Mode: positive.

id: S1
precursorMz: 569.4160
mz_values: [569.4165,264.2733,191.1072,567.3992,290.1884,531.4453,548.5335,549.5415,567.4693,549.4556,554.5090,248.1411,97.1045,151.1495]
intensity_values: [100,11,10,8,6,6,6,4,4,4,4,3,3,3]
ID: Low-mass fragments fit 151.1495 C11H19+. RT 742 s.

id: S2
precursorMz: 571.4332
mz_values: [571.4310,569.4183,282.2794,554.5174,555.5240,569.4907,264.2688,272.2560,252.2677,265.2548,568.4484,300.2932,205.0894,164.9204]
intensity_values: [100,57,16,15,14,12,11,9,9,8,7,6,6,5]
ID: No confident match or formula. RT 766 s.

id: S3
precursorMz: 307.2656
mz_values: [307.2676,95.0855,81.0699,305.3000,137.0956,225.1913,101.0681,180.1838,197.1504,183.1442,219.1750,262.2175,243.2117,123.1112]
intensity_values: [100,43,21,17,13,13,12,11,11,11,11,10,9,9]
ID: Low-mass fragments fit 95.0855 C7H11+, 81.0699 C6H9+. RT 830 s.

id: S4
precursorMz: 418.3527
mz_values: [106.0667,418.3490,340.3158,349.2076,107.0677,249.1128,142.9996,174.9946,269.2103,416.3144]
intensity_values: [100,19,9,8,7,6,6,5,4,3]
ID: Formula candidates: C23H48NO5+ (score 0.22, explains 34%). Low-mass fragments fit 106.0667 C7H8N+. RT 843 s.

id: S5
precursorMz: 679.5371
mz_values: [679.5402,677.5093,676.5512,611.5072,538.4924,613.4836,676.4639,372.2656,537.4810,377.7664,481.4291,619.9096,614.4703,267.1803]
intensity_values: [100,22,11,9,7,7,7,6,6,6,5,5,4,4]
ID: Unknown. RT 847 s.

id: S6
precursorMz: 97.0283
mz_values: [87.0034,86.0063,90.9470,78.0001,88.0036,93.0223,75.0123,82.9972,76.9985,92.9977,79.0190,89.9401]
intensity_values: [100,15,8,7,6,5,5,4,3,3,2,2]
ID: Best ion formula, uncertain: C5H5O2+. This scan alone may not settle the call. Much of the strong signal is not assigned to this ion. RT 901 s.

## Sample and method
Species: Mus musculus
Acquired on: maXis
Strain: C57Bl/6
Genotype: Cd8a knockout
Extract: ethanol-water (9:1)
Health: NASH, HCC, CD8KO
Method: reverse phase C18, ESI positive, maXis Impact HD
Material: feces
Treatment: high-fat diet
Time: 11 months
Antibiotics: none
Study: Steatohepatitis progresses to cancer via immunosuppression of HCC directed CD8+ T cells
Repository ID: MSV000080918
